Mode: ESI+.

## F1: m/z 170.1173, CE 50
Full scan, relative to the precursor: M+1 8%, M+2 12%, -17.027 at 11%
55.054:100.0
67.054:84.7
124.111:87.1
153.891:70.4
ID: Likely formula C9H15NO2 ([M+H]+, ion C9H16NO2+). RT 15.1 min.
Chance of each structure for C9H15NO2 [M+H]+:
  O=C(O)C1CC2CCCCC2N1: 0.15
  9-azabicyclo[3.3.1]nonane-1-carboxylic acid, O=C(O)C12CCCC(CCC1)N2: 0.03
  not listed: 0.82
Annotated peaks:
  124.111 C8H14N+ (CH2O2 lost)
  67.054 C5H7+ (C4H9NO2 lost)
  55.054 C4H7+ (C5H9NO2 lost)

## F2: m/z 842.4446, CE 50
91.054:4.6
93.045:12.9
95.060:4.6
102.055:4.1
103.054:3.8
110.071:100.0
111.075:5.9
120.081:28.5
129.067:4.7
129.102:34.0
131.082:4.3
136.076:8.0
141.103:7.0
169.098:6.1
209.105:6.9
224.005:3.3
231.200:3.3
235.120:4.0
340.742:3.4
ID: Low-mass fragments fit 136.076 C8H10NO+, 129.102 C6H13N2O+, 120.081 C8H10N+, 110.071 C5H8N3+, 93.045 C5H5N2+. Often a marker: 120.081 (phenylalanine immonium), 110.071 (histidine immonium); isomers are possible. The spectrum may be mixed. RT 15.1 min.

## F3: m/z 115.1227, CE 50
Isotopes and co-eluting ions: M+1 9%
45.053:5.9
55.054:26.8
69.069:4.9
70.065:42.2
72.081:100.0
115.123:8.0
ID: Likely formula C6H14N2 ([M+H]+, ion C6H15N2+). RT 15.1 min.
Chance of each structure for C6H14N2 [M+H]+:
  2,4,5-trimethylimidazolidine, CC1NC(C)C(C)N1: 0.05
  2-methyl-1,3-diazepane, CC1NCCCCN1: 0.04
  N'-ethenylbutane-1,4-diamine, C=CNCCCCN: 0.04
  2-(aziridin-1-yl)-2-methylpropan-1-amine, CC(C)(CN)N1CC1: 0.03
  not listed: 0.84
Annotated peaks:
  115.123 C6H15N2+ (precursor)
  72.081 C4H10N+ (C2H5N lost)
  70.065 C4H8N+ (C2H7N lost)
  55.054 C4H7+ (C2H8N2 lost)

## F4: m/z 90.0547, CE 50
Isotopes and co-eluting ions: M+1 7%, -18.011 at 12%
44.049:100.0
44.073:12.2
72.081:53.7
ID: Likely formula C3H7NO2 ([M+H]+, ion C3H8NO2+). RT 15.1 min.
Chance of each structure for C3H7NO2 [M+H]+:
  Sarcosine, CNCC(=O)O: 0.34
  Alanine, CC(N)C(=O)O: 0.03
  not listed: 0.63
Annotated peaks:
  44.049 C2H6N+ (CH2O2 lost)

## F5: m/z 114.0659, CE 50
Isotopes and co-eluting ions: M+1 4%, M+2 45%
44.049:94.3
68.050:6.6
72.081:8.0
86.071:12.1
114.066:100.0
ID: [M+H]+ of C4H7N3O, probably Creatinine, CN1CC(=O)NC1=N. Likely class: Carboxylic acids and derivatives. RT 15.1 min.
Chance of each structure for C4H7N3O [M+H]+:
  Creatinine, CN1CC(=O)NC1=N: 0.86
  not listed: 0.14
Annotated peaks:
  114.066 C4H8N3O+ (precursor)
  86.071 C3H8N3+ (CO lost)
  44.049 C2H6N+ (C2H2N2O lost)

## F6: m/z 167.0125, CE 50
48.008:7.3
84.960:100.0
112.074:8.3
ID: Likely inorganic or metal-containing ion. A better scan would help confirm this. RT 15.1 min.

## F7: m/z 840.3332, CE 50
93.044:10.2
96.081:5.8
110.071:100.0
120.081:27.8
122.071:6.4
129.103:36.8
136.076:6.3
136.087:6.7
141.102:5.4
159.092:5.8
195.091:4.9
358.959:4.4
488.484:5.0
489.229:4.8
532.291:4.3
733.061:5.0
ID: Low-mass fragments fit 141.102 C7H13N2O+, 136.076 C8H10NO+, 129.103 C6H13N2O+, 122.071 C6H8N3+, 120.081 C8H10N+, 110.071 C5H8N3+, 93.044 C5H5N2+. Often a marker: 120.081 (phenylalanine immonium), 110.071 (histidine immonium); isomers are possible. The spectrum may be mixed. RT 15.1 min.

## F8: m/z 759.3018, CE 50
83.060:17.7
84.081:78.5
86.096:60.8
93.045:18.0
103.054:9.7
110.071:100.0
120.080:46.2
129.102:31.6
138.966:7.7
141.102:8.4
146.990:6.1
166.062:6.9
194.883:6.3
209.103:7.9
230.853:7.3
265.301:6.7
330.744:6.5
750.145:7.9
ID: Low-mass fragments fit 141.102 C7H13N2O+, 129.102 C6H13N2O+, 120.080 C8H10N+, 110.071 C5H8N3+, 103.054 C8H7+, 93.045 C5H5N2+, 86.096 C5H12N+, 84.081 C5H10N+, 83.060 C4H7N2+. Often a marker: 120.080 (phenylalanine immonium), 110.071 (histidine immonium), 86.096 (leucine or isoleucine immonium); isomers are possible. The spectrum may be mixed. RT 15.1 min.

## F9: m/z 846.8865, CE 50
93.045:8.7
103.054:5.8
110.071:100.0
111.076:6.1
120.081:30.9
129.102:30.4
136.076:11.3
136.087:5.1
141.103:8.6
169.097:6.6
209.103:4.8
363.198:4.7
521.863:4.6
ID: Low-mass fragments fit 169.097 C8H13N2O2+, 136.076 C8H10NO+, 129.102 C6H13N2O+, 120.081 C8H10N+, 110.071 C5H8N3+, 103.054 C8H7+, 93.045 C5H5N2+. Often a marker: 120.081 (phenylalanine immonium), 110.071 (histidine immonium); isomers are possible. The spectrum may be mixed. RT 15.1 min.

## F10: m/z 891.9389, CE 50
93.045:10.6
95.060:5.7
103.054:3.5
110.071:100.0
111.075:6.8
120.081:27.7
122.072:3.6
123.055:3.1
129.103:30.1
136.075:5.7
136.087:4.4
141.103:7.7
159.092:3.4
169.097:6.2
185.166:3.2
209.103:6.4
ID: Low-mass fragments fit 169.097 C8H13N2O2+, 136.075 C8H10NO+, 129.103 C6H13N2O+, 120.081 C8H10N+, 110.071 C5H8N3+, 95.060 C5H7N2+, 93.045 C5H5N2+. Often a marker: 120.081 (phenylalanine immonium), 110.071 (histidine immonium); isomers are possible. The spectrum may be mixed. RT 15.1 min.

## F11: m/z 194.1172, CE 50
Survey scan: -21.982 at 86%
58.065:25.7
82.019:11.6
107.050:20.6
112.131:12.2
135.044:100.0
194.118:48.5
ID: Neutral losses: C3H9N to 135.044. Low-mass fragments fit 58.065 C3H8N+. RT 15.1 min.

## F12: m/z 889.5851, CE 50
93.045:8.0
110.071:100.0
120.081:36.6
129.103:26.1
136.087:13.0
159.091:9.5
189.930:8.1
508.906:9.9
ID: Low-mass fragments fit 159.091 C10H11N2+, 136.087 C7H10N3+, 129.103 C6H13N2O+, 120.081 C8H10N+, 110.071 C5H8N3+. Often a marker: 120.081 (phenylalanine immonium), 110.071 (histidine immonium); isomers are possible. The spectrum may be mixed. RT 15.1 min.

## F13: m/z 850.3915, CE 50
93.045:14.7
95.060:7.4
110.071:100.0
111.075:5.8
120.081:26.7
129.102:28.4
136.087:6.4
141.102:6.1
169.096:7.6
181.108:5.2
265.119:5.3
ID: Low-mass fragments fit 141.102 C7H13N2O+, 136.087 C7H10N3+, 129.102 C6H13N2O+, 120.081 C8H10N+, 110.071 C5H8N3+, 95.060 C5H7N2+, 93.045 C5H5N2+. Often a marker: 120.081 (phenylalanine immonium), 110.071 (histidine immonium); isomers are possible. The spectrum may be mixed. RT 15.1 min.

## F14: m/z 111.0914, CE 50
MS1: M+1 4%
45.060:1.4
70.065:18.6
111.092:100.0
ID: Ion formula C6H11N2+; adduct and structure open. A better scan would help confirm this. RT 15.1 min.
Annotated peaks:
  111.092 C6H11N2+ (precursor)
  70.065 C4H8N+ (C2H3N lost)

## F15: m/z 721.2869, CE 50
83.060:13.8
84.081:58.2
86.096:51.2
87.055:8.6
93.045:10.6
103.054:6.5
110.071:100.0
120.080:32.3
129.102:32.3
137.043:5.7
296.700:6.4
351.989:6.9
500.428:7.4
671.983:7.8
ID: Low-mass fragments fit 129.102 C6H13N2O+, 120.080 C8H10N+, 110.071 C5H8N3+, 103.054 C8H7+, 93.045 C5H5N2+, 87.055 C3H7N2O+, 86.096 C5H12N+, 84.081 C5H10N+, 83.060 C4H7N2+. Often a marker: 120.080 (phenylalanine immonium), 110.071 (histidine immonium), 86.096 (leucine or isoleucine immonium); isomers are possible. The spectrum may be mixed. RT 15.1 min.

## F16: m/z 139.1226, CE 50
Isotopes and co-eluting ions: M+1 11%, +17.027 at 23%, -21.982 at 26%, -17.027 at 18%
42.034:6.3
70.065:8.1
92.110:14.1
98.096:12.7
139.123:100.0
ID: Ion formula C8H15N2+; adduct and structure open. RT 15.1 min.
Annotated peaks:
  139.123 C8H15N2+ (precursor)
  98.096 C6H12N+ (C2H3N lost)
  70.065 C4H8N+ (C4H7N lost)
  42.034 C2H4N+ (C6H11N lost)

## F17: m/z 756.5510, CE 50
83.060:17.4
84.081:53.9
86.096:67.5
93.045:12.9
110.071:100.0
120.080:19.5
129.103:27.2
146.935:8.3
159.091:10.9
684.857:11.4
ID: Low-mass fragments fit 159.091 C10H11N2+, 120.080 C8H10N+, 110.071 C5H8N3+, 93.045 C5H5N2+, 86.096 C5H12N+, 84.081 C5H10N+, 83.060 C4H7N2+. Often a marker: 120.080 (phenylalanine immonium), 110.071 (histidine immonium), 86.096 (leucine or isoleucine immonium); isomers are possible. The spectrum may be mixed. RT 15.1 min.

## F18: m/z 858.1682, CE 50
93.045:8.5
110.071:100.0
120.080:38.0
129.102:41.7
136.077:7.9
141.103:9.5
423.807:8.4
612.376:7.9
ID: Low-mass fragments fit 129.102 C6H13N2O+, 120.080 C8H10N+, 110.071 C5H8N3+, 93.045 C5H5N2+. Often a marker: 120.080 (phenylalanine immonium), 110.071 (histidine immonium); isomers are possible. RT 15.1 min.

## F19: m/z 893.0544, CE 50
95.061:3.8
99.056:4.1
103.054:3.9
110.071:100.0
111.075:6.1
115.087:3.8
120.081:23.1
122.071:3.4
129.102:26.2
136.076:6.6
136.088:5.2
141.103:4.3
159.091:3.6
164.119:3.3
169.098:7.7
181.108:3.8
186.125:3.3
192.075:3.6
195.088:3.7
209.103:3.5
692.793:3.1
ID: Low-mass fragments fit 129.102 C6H13N2O+, 120.081 C8H10N+, 110.071 C5H8N3+. Often a marker: 120.081 (phenylalanine immonium), 110.071 (histidine immonium); isomers are possible. The spectrum may be mixed. RT 15.1 min.

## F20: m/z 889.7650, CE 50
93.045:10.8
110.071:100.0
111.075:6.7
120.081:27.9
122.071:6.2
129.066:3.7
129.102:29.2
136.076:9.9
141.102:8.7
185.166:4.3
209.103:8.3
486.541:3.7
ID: Low-mass fragments fit 141.102 C7H13N2O+, 136.076 C8H10NO+, 129.102 C6H13N2O+, 122.071 C6H8N3+, 120.081 C8H10N+, 110.071 C5H8N3+, 93.045 C5H5N2+. Often a marker: 120.081 (phenylalanine immonium), 110.071 (histidine immonium); isomers are possible. The spectrum may be mixed. RT 15.1 min.

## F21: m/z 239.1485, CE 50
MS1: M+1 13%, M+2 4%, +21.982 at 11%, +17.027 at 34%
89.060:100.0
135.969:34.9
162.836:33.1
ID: [M+H]+ of C10H22O6; best candidate, uncertain: pentaethylene glycol, OCCOCCOCCOCCOCCO. RT 15.1 min.
Chance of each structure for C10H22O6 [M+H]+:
  pentaethylene glycol, OCCOCCOCCOCCOCCO: 0.52
  not listed: 0.48
Annotated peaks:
  89.060 C4H9O2+ (C6H14O4 lost)

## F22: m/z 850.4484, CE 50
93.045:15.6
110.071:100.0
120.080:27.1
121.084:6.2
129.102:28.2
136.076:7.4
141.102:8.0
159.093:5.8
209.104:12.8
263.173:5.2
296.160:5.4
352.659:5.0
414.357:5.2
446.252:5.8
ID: Low-mass fragments fit 141.102 C7H13N2O+, 136.076 C8H10NO+, 129.102 C6H13N2O+, 110.071 C5H8N3+, 93.045 C5H5N2+. Often a marker: 110.071 (histidine immonium); isomers are possible. The spectrum may be mixed. RT 15.1 min.

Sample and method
Organism or sample type: Homo sapiens (uninfected)
Instrument: Thermo Orbitrap Exploris 240
Run details: treatment: vehicle (DMSO); time: 12 h; material: red blood cells; health: uninfected; chromatography: HILIC; Atlantis Premier BEH Z-HILIC (100 x 2.1mm, 1.7um)
Project: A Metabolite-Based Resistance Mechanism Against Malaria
